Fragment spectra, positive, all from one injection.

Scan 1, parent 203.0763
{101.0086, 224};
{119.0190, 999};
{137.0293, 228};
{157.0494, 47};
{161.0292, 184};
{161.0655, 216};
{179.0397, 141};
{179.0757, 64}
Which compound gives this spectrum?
Reads as magnesium adduct ion (MgC7H15O5+). The spectrum may be mixed. RT 6.1 min. Energy setting: 30.

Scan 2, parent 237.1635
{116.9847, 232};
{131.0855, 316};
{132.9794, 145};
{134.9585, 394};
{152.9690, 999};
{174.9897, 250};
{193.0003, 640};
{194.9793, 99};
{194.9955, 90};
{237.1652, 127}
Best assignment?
Best ion formula, uncertain: C18H21+. The call may need more than this one scan. Much of the strong signal is not assigned to this ion. The spectrum may be mixed. RT 6.2 min. Energy setting: 30.

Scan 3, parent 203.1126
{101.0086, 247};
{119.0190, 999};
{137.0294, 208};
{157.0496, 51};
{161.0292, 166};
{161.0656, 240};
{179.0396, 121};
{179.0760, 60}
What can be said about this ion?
Reads as magnesium adduct ion (MgC8H19O4+). The spectrum may be mixed. RT 6.2 min. Energy setting: 30.

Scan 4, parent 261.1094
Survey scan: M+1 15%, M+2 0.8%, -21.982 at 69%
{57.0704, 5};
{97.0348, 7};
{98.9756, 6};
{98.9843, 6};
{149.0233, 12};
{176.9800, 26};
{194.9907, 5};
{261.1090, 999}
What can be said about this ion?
Ion formula C13H18NaO4+; adduct and structure open. This ion alone may not settle the call. RT 6.2 min. Energy setting: 30.

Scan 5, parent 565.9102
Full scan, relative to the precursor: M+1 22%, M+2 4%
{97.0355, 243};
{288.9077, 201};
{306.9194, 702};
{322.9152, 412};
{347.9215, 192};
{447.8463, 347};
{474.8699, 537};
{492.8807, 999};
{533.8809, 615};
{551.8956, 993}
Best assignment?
Likely inorganic or metal-containing ion. RT 6.3 min. Energy setting: 30.

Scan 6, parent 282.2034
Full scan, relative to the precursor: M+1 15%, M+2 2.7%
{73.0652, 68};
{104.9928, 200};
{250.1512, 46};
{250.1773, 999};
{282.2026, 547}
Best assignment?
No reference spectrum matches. No formula scored well. Losses from the precursor: CH4O to 250.1773. By mass alone: 73.0652 C4H9O+. RT 6.4 min. Energy setting: 30.

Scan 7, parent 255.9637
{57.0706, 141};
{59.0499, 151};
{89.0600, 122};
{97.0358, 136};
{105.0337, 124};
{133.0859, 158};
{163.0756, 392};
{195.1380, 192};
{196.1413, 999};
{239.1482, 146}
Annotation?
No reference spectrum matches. No formula scored well. The spectrum may be mixed. RT 6.4 min. Energy setting: 30.

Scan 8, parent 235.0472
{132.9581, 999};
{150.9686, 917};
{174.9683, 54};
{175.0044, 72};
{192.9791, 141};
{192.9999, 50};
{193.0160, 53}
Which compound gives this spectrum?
Likely inorganic or metal-containing ion. The spectrum may be mixed. RT 6.4 min. Energy setting: 30.

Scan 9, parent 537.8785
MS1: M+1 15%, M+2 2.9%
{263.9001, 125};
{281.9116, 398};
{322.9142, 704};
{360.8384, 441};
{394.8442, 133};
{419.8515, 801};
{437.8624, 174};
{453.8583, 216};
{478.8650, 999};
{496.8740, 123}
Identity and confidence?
Likely inorganic or metal-containing ion. RT 6.4 min. Energy setting: 30.

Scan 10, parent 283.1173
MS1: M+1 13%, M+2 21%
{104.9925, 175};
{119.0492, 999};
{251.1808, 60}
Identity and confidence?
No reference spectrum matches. Candidate ion formulas, none certain: C14H19O6+, score 0.81. If right, neutral C14H18O6, [M+H]+. RT 6.4 min. Energy setting: 30.

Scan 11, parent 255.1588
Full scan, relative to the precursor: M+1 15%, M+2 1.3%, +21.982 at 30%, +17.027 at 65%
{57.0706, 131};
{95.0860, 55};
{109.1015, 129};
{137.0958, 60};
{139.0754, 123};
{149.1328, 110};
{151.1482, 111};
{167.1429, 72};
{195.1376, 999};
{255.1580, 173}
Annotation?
C14H23O4+; most likely C14H22O4 as [M+H]+. No structure assigned. RT 6.5 min. Energy setting: 30.
Annotated peaks: 57.0706 = C4H9+; 95.0860 = C7H11+; 109.1015 = C8H13+; 137.0958 = C9H13O+; 139.0754 = C8H11O2+; 149.1328 = C11H17+; 151.1482 = C11H19+; 167.1429 = C11H19O+ (loss of C3H4O3); 195.1376 = C12H19O2+ (loss of C2H4O2); 255.1580 = precursor

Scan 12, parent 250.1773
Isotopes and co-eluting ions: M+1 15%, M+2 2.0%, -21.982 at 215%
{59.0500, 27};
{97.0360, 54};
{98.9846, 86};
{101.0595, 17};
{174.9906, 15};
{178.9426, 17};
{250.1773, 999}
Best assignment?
Ion formula C13H25NNaO2+; adduct and structure open. This ion alone may not settle the call. RT 6.5 min. Energy setting: 30.

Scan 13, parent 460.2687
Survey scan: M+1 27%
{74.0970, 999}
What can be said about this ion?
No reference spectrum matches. Candidate ion formulas, none certain: C26H38NO6+, score 0.85. By mass alone: 74.0970 C4H12N+. RT 6.6 min. Energy setting: 30.

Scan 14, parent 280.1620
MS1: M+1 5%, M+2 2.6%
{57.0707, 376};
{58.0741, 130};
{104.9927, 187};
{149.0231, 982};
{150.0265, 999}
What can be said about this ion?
Ion formula C16H23O4+; adduct and structure open. Class: Benzene and substituted derivatives. What was isolated is the M+1 isotope of that ion. RT 6.6 min. Energy setting: 30.

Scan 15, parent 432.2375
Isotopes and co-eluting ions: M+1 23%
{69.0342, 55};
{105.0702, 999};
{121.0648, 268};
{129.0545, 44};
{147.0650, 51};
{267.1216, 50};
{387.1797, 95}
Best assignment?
Best ion formula, uncertain: C24H34NO6+. RT 6.7 min. Energy setting: 30.
Annotated peaks: 69.0342 = C4H5O+; 105.0702 = C8H9+; 121.0648 = C8H9O+; 129.0545 = C6H9O3+; 147.0650 = C6H11O4+

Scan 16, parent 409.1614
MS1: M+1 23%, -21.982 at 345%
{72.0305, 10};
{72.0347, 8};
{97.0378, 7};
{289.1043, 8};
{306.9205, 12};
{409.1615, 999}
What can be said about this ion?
Ion formula C22H26NaO6+; adduct and structure open. This ion alone may not settle the call. RT 6.7 min. Energy setting: 30.

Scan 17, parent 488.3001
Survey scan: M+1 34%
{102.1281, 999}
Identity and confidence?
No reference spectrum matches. Candidate ion formulas, none certain: C28H42NO6+, score 0.73. By mass alone: 102.1281 C6H16N+. RT 6.7 min. Energy setting: 30.

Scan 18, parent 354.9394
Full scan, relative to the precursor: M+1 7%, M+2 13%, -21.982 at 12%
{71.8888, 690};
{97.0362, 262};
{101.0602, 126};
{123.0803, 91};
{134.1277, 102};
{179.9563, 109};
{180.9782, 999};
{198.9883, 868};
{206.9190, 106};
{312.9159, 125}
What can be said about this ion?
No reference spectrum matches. No formula scored well. By mass alone: 123.0803 C8H11O+, 101.0602 C5H9O2+. RT 6.8 min. Energy setting: 30.

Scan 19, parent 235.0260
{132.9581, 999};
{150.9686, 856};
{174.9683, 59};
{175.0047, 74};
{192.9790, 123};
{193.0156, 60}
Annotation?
Likely inorganic or metal-containing ion. The spectrum may be mixed. RT 6.8 min. Energy setting: 30.

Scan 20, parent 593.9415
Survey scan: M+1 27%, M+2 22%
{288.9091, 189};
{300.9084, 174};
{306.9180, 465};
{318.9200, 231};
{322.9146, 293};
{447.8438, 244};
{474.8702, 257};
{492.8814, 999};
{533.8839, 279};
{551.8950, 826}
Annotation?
Likely inorganic or metal-containing ion. RT 6.8 min. Energy setting: 30.

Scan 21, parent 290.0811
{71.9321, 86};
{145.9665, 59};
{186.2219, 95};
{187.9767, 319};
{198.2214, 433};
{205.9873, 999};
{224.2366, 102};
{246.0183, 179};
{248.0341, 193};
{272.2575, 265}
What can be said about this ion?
Reads as iron adduct ion (FeC11H22O5+). The spectrum may be mixed. RT 6.8 min. Energy setting: 30.

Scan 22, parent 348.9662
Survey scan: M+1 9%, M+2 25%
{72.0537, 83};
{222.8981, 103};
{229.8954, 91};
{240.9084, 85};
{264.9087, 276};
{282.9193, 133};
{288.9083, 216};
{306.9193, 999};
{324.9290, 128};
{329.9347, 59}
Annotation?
Likely inorganic or metal-containing ion. RT 6.8 min. Energy setting: 30.

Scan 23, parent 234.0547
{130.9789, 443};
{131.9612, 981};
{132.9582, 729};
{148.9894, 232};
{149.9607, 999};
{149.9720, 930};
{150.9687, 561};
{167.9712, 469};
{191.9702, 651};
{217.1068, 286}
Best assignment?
Reads as iron adduct ion (FeC8H18O4+). The spectrum may be mixed. RT 6.9 min. Energy setting: 30.

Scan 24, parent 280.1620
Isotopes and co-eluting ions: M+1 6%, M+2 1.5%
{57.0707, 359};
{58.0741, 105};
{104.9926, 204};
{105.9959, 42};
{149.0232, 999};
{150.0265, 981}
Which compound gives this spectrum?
[M+H]+ of C16H22O4; a weak lead is 2-O-butan-2-yl 1-O-butyl benzene-1,2-dicarboxylate, CCCCOC(=O)c1ccccc1C(=O)OC(C)CC or something close to it. Class: Benzene and substituted derivatives. What was isolated is the M+1 isotope of that ion. RT 6.9 min. Energy setting: 30.

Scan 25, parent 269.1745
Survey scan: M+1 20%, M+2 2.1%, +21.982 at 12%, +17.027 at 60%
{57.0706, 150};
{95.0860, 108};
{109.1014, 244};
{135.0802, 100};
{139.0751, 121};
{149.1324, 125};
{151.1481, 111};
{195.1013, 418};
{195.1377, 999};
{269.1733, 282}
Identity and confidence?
C15H25O4+; most likely C15H24O4 as [M+H]+. No structure assigned. RT 7.0 min. Energy setting: 30.
Annotated peaks: 57.0706 = C4H9+; 95.0860 = C7H11+; 109.1014 = C8H13+; 135.0802 = C9H11O+; 139.0751 = C8H11O2+; 149.1324 = C11H17+; 151.1481 = C11H19+; 195.1013 = C11H15O3+ (loss of C4H10O); 195.1377 = C12H19O2+ (loss of C3H6O2); 269.1733 = precursor

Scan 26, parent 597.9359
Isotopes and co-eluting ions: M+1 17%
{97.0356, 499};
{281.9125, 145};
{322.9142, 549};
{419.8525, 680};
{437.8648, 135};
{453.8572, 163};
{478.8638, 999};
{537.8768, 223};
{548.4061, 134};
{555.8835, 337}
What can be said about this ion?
Likely inorganic or metal-containing ion. RT 7.0 min. Energy setting: 30.

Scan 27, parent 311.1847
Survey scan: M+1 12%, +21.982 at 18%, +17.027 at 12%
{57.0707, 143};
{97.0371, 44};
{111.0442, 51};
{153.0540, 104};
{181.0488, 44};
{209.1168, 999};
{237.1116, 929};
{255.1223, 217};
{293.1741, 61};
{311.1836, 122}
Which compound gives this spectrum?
C17H27O5+; most likely C17H26O5 as [M+H]+. No structure assigned. RT 7.0 min. Energy setting: 30.
Annotated peaks: 57.0707 = C4H9+; 111.0442 = C6H7O2+; 153.0540 = C8H9O3+; 209.1168 = C12H17O3+; 311.1836 = precursor

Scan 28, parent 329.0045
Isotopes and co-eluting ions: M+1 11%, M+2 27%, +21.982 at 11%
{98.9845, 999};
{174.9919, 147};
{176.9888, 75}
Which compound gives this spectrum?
Best ion formula, uncertain: C9H19Cl3O4P+. What was isolated is the M+2 isotope of that ion. RT 7.0 min. Energy setting: 30.

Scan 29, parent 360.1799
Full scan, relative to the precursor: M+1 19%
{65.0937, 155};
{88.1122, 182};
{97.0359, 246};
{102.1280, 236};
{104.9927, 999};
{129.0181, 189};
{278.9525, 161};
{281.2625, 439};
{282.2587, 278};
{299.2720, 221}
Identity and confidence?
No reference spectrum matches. No formula scored well. By mass alone: 102.1280 C6H16N+, 88.1122 C5H14N+. RT 7.0 min. Energy setting: 30.

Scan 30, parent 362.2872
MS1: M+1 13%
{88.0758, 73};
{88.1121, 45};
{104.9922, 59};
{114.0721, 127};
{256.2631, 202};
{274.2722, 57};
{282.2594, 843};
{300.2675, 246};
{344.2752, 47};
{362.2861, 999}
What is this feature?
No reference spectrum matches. No formula scored well. By mass alone: 88.1121 C5H14N+, 88.0758 C4H10NO+. RT 7.1 min. Energy setting: 30.

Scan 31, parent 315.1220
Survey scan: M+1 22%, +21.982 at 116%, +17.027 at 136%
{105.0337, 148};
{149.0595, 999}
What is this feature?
Tentatively Diethylene glycol dibenzoate, O=C(OCCOCCOC(=O)c1ccccc1)c1ccccc1 (C18H18O5, [M+H]+). RT 7.1 min. Energy setting: 30.
Structure candidates for C18H18O5 [M+H]+, most likely first: Diethylene glycol dibenzoate, O=C(OCCOCCOC(=O)c1ccccc1)c1ccccc1, p=60%; not listed, p=40%
Annotated peaks: 105.0337 = C7H5O+; 149.0595 = C9H9O2+

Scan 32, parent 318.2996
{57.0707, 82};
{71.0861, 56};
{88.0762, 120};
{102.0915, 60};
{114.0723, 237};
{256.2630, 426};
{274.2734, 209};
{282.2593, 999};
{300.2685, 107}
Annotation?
Ion formula C18H40NO3+; adduct and structure open. The spectrum may be mixed. RT 7.1 min. Energy setting: 30.

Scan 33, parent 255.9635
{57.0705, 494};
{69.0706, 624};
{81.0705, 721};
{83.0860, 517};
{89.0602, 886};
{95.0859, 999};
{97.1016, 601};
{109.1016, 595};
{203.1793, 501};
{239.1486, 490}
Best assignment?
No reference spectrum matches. No formula scored well. The spectrum may be mixed. RT 7.1 min. Energy setting: 30.

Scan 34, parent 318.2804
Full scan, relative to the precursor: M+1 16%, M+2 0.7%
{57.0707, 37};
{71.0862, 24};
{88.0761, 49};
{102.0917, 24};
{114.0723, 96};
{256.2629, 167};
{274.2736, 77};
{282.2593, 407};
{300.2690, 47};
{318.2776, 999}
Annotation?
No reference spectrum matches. No formula scored well. Losses from the precursor: 2 H2O to 282.2593. By mass alone: 102.0917 C5H12NO+, 88.0761 C4H10NO+. RT 7.1 min. Energy setting: 30.

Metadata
Source: Mus musculus
Instrument: Thermo Q Exactive Plus Orbitrap
Time: 48 hours after transfection
Material: Neuro2A cells
Method: positive ionization, reversed phase lipidomics
Strain: N2A Piezo1 knockout cell line
Sample: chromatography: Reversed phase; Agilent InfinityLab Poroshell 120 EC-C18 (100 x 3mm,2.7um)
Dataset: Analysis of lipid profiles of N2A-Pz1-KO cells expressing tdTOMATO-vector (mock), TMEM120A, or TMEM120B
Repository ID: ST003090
